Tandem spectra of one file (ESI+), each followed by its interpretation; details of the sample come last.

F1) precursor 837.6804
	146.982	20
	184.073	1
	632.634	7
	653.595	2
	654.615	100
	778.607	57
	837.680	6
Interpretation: Likely the lipid SM 42:1;O2 (C47H95N2O6P, [M+Na]+). Retention time: 3739 s.

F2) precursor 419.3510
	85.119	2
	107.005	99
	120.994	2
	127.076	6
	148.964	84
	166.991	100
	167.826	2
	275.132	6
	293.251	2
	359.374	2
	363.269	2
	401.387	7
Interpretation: The ion is C27H47O3+. A better scan would help confirm this. Much of the strong signal is not assigned to this ion. Retention time: 3734 s.

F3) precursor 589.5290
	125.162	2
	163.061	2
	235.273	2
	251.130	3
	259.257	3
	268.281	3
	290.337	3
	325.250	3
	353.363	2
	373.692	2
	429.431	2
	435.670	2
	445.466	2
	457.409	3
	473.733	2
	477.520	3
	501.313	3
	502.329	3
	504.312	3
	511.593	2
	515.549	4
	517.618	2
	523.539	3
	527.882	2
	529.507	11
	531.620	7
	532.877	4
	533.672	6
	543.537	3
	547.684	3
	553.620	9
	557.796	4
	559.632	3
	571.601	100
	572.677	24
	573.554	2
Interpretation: Likely inorganic or metal-containing ion. Retention time: 3736 s.

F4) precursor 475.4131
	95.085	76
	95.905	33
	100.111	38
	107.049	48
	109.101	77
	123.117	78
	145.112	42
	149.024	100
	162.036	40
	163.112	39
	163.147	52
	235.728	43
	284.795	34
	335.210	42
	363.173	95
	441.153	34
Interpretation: Tentative composition C31H55O3+. Retention time: 3731 s.

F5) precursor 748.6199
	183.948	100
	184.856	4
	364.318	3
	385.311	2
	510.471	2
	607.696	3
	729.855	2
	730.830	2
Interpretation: Tentative composition C42H87NO7P+. Much of the strong signal is not assigned to this ion. Retention time: 3758 s.

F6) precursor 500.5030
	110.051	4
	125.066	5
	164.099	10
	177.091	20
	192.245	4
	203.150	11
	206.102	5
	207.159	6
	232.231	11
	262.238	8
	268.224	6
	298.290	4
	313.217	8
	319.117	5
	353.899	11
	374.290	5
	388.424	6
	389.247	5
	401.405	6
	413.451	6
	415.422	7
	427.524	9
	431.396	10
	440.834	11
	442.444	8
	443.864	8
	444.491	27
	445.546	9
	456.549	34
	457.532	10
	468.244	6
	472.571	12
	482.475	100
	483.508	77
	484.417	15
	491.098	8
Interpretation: Tentative composition C31H66NO3+. A better scan would help confirm this. Much of the strong signal is not assigned to this ion. Retention time: 3761 s.

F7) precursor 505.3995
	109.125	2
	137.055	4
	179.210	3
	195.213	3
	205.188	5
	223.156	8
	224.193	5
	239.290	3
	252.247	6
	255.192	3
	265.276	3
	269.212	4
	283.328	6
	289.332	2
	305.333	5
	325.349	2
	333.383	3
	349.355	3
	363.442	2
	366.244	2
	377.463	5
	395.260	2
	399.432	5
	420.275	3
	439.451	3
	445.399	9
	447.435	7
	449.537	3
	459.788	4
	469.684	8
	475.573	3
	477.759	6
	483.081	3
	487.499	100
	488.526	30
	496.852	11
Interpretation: Tentative composition C30H53N2O4+. A better scan would help confirm this. Retention time: 3748 s.

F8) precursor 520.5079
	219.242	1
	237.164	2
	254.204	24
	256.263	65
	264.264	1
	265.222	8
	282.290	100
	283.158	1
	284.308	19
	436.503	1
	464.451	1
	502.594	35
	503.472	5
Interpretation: Tentative composition C34H66NO2+. Retention time: 3752 s.

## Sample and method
Organism: Homo sapiens
MS platform: LTQ Orbitrap Velos
Sample: method: lipidomics, positive mode; material: Calu-3 2B4 cells; treatment: MERS-CoV delta4b mutant infection; time: 18 hours
Title: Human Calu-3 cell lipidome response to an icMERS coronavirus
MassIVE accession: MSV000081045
